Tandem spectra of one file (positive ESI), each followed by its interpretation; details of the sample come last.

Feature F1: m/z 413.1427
111.044: 3; 120.066: 19 <C4H10NO3+ from *NC(C(=O)O)C(C)O>; 136.062: 100 <C5H6N5+ protonated adenine>; 162.041: 88 <C6H4N5O+>; 281.099: 77 <C10H13N6O4+ from *n1cnc2c(NC(=O)NC(C(=O)O)C(C)O)ncnc21>; 377.127: 3; 378.121: 5; 395.142: 5; 396.132: 3
Call: [M+H]+ of C15H20N6O8, probably N6-Threonylcarbamoyladenosine, CC(O)C(NC(=O)Nc1ncnc2c1ncn2C1OC(CO)C(O)C1O)C(=O)O. Retention time: 2.9 min.
Candidates for C15H20N6O8 [M+H]+, with the chance of each: N6-Threonylcarbamoyladenosine, CC(O)C(NC(=O)Nc1ncnc2c1ncn2C1OC(CO)C(O)C1O)C(=O)O: 0.74; something else: 0.26

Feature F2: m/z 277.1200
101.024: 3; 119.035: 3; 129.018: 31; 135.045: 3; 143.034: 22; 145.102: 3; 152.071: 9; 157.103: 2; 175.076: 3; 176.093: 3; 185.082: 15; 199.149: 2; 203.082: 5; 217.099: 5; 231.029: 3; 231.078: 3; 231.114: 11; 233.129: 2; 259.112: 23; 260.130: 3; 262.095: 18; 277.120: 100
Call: Losses from the precursor: CH2O2 to 231.114, C2H6O to 231.078, C2H4O2 to 217.099. Fragments with one fitting formula: 152.071 C8H10NO2+, 143.034 C6H7O4+, 129.018 C5H5O4+, 101.024 C4H5O3+. Formula: undetermined. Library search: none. Retention time: 2.1 min.

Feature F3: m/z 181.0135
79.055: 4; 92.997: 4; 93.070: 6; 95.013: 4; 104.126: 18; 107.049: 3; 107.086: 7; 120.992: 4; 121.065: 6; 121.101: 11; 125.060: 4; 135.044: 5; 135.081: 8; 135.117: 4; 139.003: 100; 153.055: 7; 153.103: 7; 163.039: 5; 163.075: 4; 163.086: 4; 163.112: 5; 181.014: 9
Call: Tentative composition C8H5O5+. Retention time: 1.9 min.

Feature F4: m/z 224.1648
91.054: 46 <C7H7+>; 132.102: 21 <C6H14NO2+ (loss of C7H8)>; 206.081: 2; 206.117: 3; 224.165: 100 <precursor>
Call: Tentative composition C13H22NO2+. Retention time: 2.5 min.

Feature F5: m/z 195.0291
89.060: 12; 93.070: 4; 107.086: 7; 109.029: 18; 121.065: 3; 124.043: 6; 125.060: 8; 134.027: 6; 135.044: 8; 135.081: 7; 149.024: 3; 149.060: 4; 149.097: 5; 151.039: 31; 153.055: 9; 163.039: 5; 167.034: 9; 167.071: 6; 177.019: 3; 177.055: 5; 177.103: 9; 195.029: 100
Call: Composition C9H7O5+; not identified further. Retention time: 2.6 min.

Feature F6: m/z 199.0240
93.070: 3; 95.086: 2; 97.065: 2; 100.076: 3; 107.086: 2; 111.044: 3 <C6H7O2+ (loss of C2O4)>; 121.065: 3; 121.101: 2; 135.081: 3; 139.003: 33; 139.039: 3; 139.076: 5; 139.087: 4; 140.071: 2; 149.043: 9; 153.055: 3; 163.076: 2; 167.054: 35; 181.013: 37 <C8H5O5+ (loss of H2O)>; 181.084: 2; 181.100: 2; 199.024: 100 <precursor>
Call: C8H7O6+; most likely C8H6O6 as [M+H]+. No structure assigned. Retention time: 1.8 min.

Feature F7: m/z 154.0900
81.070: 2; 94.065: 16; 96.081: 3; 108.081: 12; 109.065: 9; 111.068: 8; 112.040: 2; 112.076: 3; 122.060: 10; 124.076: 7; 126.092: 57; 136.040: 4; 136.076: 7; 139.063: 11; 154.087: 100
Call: Formula: undetermined. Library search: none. Retention time: 2.8 min.

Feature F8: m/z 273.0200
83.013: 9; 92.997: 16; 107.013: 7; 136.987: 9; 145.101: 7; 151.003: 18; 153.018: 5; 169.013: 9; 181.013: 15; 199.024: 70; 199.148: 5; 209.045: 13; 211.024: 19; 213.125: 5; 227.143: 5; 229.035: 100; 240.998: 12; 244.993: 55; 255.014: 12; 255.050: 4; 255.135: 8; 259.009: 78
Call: Fragments with one fitting formula: 83.013 C4H3O2+. Formula: undetermined. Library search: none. Retention time: 2.2 min.

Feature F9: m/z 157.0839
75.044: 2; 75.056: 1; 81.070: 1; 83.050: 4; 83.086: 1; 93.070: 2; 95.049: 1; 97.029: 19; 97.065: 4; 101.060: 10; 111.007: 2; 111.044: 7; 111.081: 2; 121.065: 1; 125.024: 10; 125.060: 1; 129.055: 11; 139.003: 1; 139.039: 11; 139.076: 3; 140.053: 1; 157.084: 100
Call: Fragments with one fitting formula: 111.044 C6H7O2+, 101.060 C5H9O2+, 97.029 C5H5O2+, 83.050 C5H7O+, 75.044 C3H7O2+. Formula: undetermined. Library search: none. Retention time: 2.0 min.

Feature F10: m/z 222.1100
88.038: 2; 88.075: 4; 91.053: 15; 130.087: 4 <C6H12NO2+ (loss of C6H4O)>; 147.068: 12 <C9H9NO+•>; 148.076: 4 <C9H10NO+ (loss of C3H6O2)>; 161.084: 7; 163.076: 4 <C10H11O2+ (loss of C2H5NO)>; 176.107: 53 <C11H14NO+ (loss of CH2O2)>; 204.065: 3; 204.102: 78 <C12H14NO2+ (loss of H2O)>; 222.113: 100 <precursor>
Call: C12H16NO3+; most likely C12H15NO3 as [M+H]+. No structure assigned. Retention time: 2.5 min.

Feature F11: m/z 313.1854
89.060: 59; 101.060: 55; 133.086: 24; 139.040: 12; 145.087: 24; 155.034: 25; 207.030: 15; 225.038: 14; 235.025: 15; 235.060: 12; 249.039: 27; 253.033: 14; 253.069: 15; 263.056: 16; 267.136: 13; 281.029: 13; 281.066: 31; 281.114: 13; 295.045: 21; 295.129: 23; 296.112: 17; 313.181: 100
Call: Fragments with one fitting formula: 133.086 C6H13O3+, 101.060 C5H9O2+, 89.060 C4H9O2+. Commonly read as 133.086 (polyethylene glycol unit), 89.060 (polyethylene glycol unit), though other structures fit. Formula: undetermined. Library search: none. Retention time: 2.6 min.

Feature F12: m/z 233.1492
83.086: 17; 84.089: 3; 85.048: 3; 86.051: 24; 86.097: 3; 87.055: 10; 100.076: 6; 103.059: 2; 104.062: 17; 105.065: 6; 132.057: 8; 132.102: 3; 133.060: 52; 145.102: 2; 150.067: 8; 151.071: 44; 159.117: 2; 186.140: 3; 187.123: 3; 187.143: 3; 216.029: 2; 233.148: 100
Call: Fragments with one fitting formula: 132.102 C6H14NO2+, 100.076 C5H10NO+, 86.097 C5H12N+, 83.086 C6H11+. Formula: undetermined. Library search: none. Retention time: 1.9 min.

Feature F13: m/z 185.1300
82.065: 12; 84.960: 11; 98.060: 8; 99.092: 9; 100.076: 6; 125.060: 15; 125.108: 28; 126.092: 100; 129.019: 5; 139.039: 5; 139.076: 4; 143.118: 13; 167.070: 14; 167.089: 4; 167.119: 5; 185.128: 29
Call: Fragments with one fitting formula: 143.118 C7H15N2O+, 126.092 C7H12NO+, 125.108 C7H13N2+, 125.060 C7H9O2+, 100.076 C5H10NO+, 99.092 C5H11N2+, 98.060 C5H8NO+, 82.065 C5H8N+. Formula: undetermined. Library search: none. Retention time: 2.0 min.

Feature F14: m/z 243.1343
88.022: 13; 99.044: 3 <C5H7O2+>; 100.112: 6 <C6H14N+>; 107.086: 2 <C8H11+>; 123.044: 2 <C7H7O2+>; 127.123: 4 <C7H15N2+>; 137.060: 2 <C8H9O2+>; 149.096: 2 <C10H13O+ (loss of CH6N2O3)>; 151.076: 2 <C9H11O2+ (loss of C2H8N2O2)>; 153.102: 3 <C8H13N2O+ (loss of C3H6O3)>; 161.108: 2 <C10H13N2+ (loss of CH6O4)>; 165.055: 3 <C9H9O3+ (loss of C2H10N2O)>; 165.103: 4 <C9H13N2O+ (loss of C2H6O3)>; 179.119: 10 <C10H15N2O+ (loss of CH2O2 + H2O)>; 183.031: 2; 183.066: 3 <C9H11O4+ (loss of C2H8N2)>; 207.115: 4; 211.020: 3; 225.076: 2; 225.125: 8; 225.160: 5; 243.136: 100 <precursor>
Call: Tentative composition C11H19N2O4+. Another ion of the same compound would help confirm this. Retention time: 2.7 min.

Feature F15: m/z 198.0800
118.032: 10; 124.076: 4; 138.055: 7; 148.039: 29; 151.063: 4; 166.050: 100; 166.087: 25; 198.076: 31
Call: Formula: undetermined. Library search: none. Retention time: 1.8 min.

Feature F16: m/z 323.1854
119.086: 16 <C9H11+>; 145.101: 22; 157.101: 19 <C12H13+>; 158.082: 45; 173.096: 18 <C12H13O+>; 185.133: 23 <C14H17+>; 189.091: 19 <C12H13O2+>; 199.149: 22 <C15H19+>; 209.133: 17 <C16H17+>; 227.144: 40 <C16H19O+ (loss of C2H8O4)>; 245.154: 58 <C16H21O2+ (loss of C2H6O3)>; 255.138: 45 <C17H19O2+ (loss of CH8O3)>; 273.088: 42; 273.149: 100 <C17H21O3+ (loss of CH6O2)>; 277.091: 16; 277.124: 18; 278.123: 18; 291.097: 45; 291.134: 27; 305.031: 18; 305.113: 50; 305.149: 39
Call: C18H27O5+; most likely C18H26O5 as [M+H]+. No structure assigned. Retention time: 2.4 min.

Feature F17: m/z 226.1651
89.060: 61 <C4H9O2+>; 100.112: 5; 101.116: 6; 107.070: 6 <C4H11O3+>; 133.086: 36 <C6H13O3+ (loss of C3H11NO2)>; 151.097: 7 <C6H15O4+ (loss of C3H9NO)>; 163.097: 4 <C7H15O4+ (loss of C2H9NO)>; 166.086: 6; 177.113: 7 <C8H17O4+ (loss of CH7NO)>; 190.086: 5; 195.123: 100 <C8H19O5+ (loss of CH5N)>; 208.097: 9; 208.134: 5
Call: [M+NH4]+ of C9H20O5; best candidate, uncertain: COCCOCCOCCOCCO. Retention time: 1.7 min.
Candidates for C9H20O5 [M+NH4]+, with the chance of each: COCCOCCOCCOCCO: 0.66; something else: 0.34

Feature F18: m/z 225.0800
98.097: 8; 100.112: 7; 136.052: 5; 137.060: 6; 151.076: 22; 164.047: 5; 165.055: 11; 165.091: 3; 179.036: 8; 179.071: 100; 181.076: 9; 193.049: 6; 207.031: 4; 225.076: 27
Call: Fragments with one fitting formula: 98.097 C6H12N+. Formula: undetermined. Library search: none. Retention time: 3.0 min.

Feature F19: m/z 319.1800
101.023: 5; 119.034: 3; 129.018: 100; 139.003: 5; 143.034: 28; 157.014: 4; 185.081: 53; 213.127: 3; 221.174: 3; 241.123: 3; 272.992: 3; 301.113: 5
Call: Fragments with one fitting formula: 101.023 C4H5O3+. Formula: undetermined. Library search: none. Retention time: 1.9 min.

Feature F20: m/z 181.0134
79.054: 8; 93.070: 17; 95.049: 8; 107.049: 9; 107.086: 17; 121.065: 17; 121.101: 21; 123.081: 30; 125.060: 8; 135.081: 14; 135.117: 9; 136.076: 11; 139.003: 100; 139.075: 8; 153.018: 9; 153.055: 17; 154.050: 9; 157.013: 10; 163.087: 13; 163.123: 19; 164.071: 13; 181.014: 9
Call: Tentative composition C8H5O5+. Retention time: 2.7 min.

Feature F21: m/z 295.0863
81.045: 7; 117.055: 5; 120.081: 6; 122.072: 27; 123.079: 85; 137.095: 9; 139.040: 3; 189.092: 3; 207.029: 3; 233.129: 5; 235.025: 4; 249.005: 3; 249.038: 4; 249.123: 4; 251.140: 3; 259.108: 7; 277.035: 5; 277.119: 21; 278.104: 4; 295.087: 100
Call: Ranked ion formulas (unconfirmed): C12H15N4O3S+ (score 0.61, explains 49%). Top candidate: [M+H]+ of C12H14N4O3S. If C12H15N4O3S+: fragment formulas: 122.072 C6H8N3+, 120.081 C8H10N+, 117.055 C5H9O3+, 81.045 C4H5N2+. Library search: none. Retention time: 1.9 min.

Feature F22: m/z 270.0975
89.060: 5 <C4H9O2+>; 98.097: 9 <C6H12N+>; 103.039: 5 <C4H7O3+>; 104.071: 50 <C4H10NO2+>; 111.044: 4; 115.039: 5 <C5H7O3+>; 122.081: 70 <C4H12NO3+>; 128.071: 8 <C6H10NO2+>; 130.029: 9; 148.039: 22 <C8H6NO2+>; 149.024: 95 <C8H5O3+>; 160.040: 7 <C9H6NO2+>; 186.055: 21 <C11H8NO2+ (loss of CH8O4)>; 188.071: 6 <C11H10NO2+ (loss of CH6O4)>; 204.066: 7 <C11H10NO3+ (loss of CH6O3)>; 210.077: 6 <C10H12NO4+ (loss of C2H4O2)>; 216.065: 6 <C12H10NO3+ (loss of 3 H2O)>; 234.077: 33 <C12H12NO4+ (loss of 2 H2O)>; 252.087: 100 <C12H14NO5+ (loss of H2O)>; 252.123: 4; 253.119: 4; 270.097: 14 <precursor>
Call: [M+H]+ of C12H15NO6; a weak lead is O=C(O)c1ccccc1C(=O)NC(CO)(CO)CO or something close to it. Retention time: 2.1 min.
Candidates for C12H15NO6 [M+H]+, with the chance of each: O=C(O)c1ccccc1C(=O)NC(CO)(CO)CO: 0.37; something else: 0.63

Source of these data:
Source given for the study: environmental samples
Mass spectrometer: Q Exactive
Extract: solid-phase extraction (PPL)
Material: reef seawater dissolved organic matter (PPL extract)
Setting: coral reef, Moorea
Dataset: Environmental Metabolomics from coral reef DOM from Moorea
